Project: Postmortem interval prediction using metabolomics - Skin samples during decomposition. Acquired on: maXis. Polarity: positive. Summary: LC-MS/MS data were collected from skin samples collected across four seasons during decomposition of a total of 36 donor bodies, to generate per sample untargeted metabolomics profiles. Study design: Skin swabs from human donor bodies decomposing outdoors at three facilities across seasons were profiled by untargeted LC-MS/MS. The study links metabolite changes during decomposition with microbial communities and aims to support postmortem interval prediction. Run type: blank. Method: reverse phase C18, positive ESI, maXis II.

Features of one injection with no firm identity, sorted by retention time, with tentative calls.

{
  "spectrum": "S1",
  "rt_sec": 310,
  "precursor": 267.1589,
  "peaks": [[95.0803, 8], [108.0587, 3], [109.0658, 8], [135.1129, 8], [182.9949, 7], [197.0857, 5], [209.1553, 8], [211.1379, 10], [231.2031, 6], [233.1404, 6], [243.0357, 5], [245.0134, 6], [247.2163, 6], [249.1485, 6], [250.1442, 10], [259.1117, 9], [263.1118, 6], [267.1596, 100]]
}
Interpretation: Ion formula probably C15H23O4+. This scan alone may not settle the call.

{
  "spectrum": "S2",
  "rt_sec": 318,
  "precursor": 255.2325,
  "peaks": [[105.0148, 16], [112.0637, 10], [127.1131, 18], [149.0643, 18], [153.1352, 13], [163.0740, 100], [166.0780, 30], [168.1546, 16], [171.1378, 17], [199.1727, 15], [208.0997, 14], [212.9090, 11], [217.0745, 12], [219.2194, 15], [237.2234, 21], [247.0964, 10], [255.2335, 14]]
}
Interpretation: Losses from the precursor: H2O to 237.2234, C4H8 to 199.1727. No confident formula. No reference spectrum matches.

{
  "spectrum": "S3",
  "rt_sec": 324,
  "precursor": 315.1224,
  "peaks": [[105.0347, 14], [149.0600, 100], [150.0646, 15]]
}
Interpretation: Likely Diethylene glycol dibenzoate, O=C(OCCOCCOC(=O)c1ccccc1)c1ccccc1 (C18H18O5, [M+H]+). Confidence 0.84.
Possible structures for C18H18O5 [M+H]+ (probability): 84% Diethylene glycol dibenzoate, O=C(OCCOCCOC(=O)c1ccccc1)c1ccccc1 | 16% other
Peak assignments: m/z 105.0347 C7H5O+ benzoyl | m/z 149.0600 C9H9O2+

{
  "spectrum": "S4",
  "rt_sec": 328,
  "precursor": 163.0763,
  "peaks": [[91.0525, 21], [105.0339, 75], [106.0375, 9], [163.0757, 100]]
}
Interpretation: Ion formula probably C10H11O2+. Confidence 0.64.
Possible structures for C10H10O2 [M+H]+ (probability): 38% Benzoylacetone, CC(=O)CC(=O)c1ccccc1 | 5% Allyl benzoate, C=CCOC(=O)c1ccccc1 | 57% other
Peak assignments: m/z 105.0339 C7H5O+ loss of C3H6O | m/z 163.0757 C10H11O2+ (precursor)

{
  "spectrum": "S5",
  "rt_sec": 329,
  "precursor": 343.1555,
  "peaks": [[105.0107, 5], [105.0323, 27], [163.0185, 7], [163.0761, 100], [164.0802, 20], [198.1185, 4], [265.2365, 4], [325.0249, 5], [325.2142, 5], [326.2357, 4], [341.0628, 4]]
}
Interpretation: [M+H]+ of C20H22O5; best candidate, uncertain: Di(propylene glycol) dibenzoate, CC(COCC(C)OC(=O)c1ccccc1)OC(=O)c1ccccc1. This scan alone may not settle the call. Confidence 0.50.
Possible structures for C20H22O5 [M+H]+ (probability): 50% Di(propylene glycol) dibenzoate, CC(COCC(C)OC(=O)c1ccccc1)OC(=O)c1ccccc1 | 7% 2-(2-benzoyloxypropoxy)propyl benzoate, CC(COC(=O)c1ccccc1)OCC(C)OC(=O)c1ccccc1 | 6% 3-(3-benzoyloxypropoxy)propyl benzoate, O=C(OCCCOCCCOC(=O)c1ccccc1)c1ccccc1 | 37% other
Peak assignments: m/z 105.0323 C7H5O+ | m/z 163.0761 C10H11O2+

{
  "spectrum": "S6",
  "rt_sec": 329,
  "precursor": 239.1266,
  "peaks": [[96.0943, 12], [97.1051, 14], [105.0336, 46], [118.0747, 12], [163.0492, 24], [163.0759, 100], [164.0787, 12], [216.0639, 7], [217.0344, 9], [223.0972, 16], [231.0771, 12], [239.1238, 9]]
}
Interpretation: Likely formula C13H18O4 ([M+H]+, ion C13H19O4+). This scan alone may not settle the call. Confidence 0.93.
Possible structures for C13H18O4 [M+H]+ (probability): 30% 1-(2-hydroxypropoxy)propan-2-yl benzoate, CC(O)COCC(C)OC(=O)c1ccccc1 | 11% 3-(3-hydroxypropoxy)propyl benzoate, O=C(OCCCOCCCO)c1ccccc1 | 5% 2-(2-hydroxypropoxy)propyl benzoate, CC(O)COC(C)COC(=O)c1ccccc1 | 5% 1-(1-hydroxypropan-2-yloxy)propan-2-yl benzoate, CC(CO)OCC(C)OC(=O)c1ccccc1 | 3% 2-(1-hydroxypropan-2-yloxy)propyl benzoate, CC(CO)OC(C)COC(=O)c1ccccc1 | 46% other
Peak assignments: m/z 105.0336 C7H5O+ | m/z 163.0759 C10H11O2+ loss of C3H8O2 | m/z 223.0972 C12H15O4+ loss of CH4

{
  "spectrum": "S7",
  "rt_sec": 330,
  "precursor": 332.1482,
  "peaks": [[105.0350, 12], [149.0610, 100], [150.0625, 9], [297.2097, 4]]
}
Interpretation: Composition C18H22NO5+; not identified further. This scan alone may not settle the call. Confidence 0.96.
Possible structures for C18H18O5 [M+NH4]+ (probability): 30% Diethylene glycol dibenzoate, O=C(OCCOCCOC(=O)c1ccccc1)c1ccccc1 | 70% other
Peak assignments: m/z 105.0350 C7H5O+ | m/z 149.0610 C9H9O2+

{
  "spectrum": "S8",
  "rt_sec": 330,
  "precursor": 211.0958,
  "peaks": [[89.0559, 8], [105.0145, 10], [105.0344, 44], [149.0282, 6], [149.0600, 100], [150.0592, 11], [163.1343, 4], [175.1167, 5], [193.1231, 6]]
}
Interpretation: Likely 2-(2-Hydroxyethoxy)ethyl benzoate, O=C(OCCOCCO)c1ccccc1 (C11H14O4, [M+H]+). This scan alone may not settle the call. Confidence 0.77.
Possible structures for C11H14O4 [M+H]+ (probability): 77% 2-(2-Hydroxyethoxy)ethyl benzoate, O=C(OCCOCCO)c1ccccc1 | 23% other
Peak assignments: m/z 105.0344 C7H5O+ benzoyl | m/z 149.0600 C9H9O2+ loss of C2H6O2

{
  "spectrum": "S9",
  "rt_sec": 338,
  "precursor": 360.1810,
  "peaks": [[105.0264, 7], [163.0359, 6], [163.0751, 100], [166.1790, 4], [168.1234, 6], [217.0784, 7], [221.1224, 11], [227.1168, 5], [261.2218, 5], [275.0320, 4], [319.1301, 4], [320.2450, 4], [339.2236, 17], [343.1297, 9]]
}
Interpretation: Tentatively Di(propylene glycol) dibenzoate, CC(COCC(C)OC(=O)c1ccccc1)OC(=O)c1ccccc1 or a related isomer (C20H22O5, [M+NH4]+). This scan alone may not settle the call. Confidence 0.60.
Possible structures for C20H22O5 [M+NH4]+ (probability): 26% Di(propylene glycol) dibenzoate, CC(COCC(C)OC(=O)c1ccccc1)OC(=O)c1ccccc1 | 9% 2-(2-benzoyloxypropoxy)propyl benzoate, CC(COC(=O)c1ccccc1)OCC(C)OC(=O)c1ccccc1 | 8% 2-(1-benzoyloxypropan-2-yloxy)propyl benzoate, CC(COC(=O)c1ccccc1)OC(C)COC(=O)c1ccccc1 | 6% 3-(3-benzoyloxypropoxy)propyl benzoate, O=C(OCCCOCCCOC(=O)c1ccccc1)c1ccccc1 | 51% other
Peak assignments: m/z 163.0751 C10H11O2+

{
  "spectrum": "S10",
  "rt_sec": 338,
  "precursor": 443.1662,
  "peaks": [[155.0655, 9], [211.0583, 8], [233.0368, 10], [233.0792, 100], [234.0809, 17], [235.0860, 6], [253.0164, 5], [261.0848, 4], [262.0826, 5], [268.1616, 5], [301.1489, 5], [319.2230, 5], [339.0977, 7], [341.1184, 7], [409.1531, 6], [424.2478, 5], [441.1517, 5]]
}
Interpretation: Ion formula probably C22H28NaO8+. This scan alone may not settle the call. Confidence 0.89.

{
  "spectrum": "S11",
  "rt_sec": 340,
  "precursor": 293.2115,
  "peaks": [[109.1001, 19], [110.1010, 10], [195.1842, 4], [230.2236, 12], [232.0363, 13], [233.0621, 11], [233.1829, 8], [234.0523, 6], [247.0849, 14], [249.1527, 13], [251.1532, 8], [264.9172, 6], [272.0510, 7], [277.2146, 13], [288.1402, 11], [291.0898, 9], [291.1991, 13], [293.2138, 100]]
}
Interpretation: Ion formula probably C18H29O3+. This scan alone may not settle the call.

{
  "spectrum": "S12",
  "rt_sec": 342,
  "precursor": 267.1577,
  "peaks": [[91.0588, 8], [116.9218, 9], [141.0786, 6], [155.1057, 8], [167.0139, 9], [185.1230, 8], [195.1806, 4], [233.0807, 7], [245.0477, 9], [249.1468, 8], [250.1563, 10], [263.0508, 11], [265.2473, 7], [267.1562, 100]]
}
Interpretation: Ion formula probably C15H23O4+. This scan alone may not settle the call.

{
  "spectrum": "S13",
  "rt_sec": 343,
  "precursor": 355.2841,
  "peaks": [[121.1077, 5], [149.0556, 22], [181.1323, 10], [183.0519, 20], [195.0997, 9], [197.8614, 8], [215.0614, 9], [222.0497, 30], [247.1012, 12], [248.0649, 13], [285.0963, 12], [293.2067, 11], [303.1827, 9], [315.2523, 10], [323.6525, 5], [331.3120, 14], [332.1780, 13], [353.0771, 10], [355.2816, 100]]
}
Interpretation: Composition C21H39O4+; not identified further. This scan alone may not settle the call.

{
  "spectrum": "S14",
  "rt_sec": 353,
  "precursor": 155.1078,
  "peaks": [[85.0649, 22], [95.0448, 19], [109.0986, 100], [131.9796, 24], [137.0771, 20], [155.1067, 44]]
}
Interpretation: Ion formula probably C9H15O2+. This scan alone may not settle the call.

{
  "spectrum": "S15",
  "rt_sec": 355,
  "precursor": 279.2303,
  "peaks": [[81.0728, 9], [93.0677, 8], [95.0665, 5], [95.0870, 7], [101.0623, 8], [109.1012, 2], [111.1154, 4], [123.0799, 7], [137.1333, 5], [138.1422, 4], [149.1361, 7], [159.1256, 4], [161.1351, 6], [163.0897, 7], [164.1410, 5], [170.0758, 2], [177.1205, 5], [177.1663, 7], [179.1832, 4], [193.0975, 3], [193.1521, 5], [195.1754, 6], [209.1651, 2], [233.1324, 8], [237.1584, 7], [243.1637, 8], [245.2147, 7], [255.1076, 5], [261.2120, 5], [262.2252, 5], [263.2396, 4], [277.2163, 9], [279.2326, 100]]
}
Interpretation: Ion formula probably C18H31O2+.
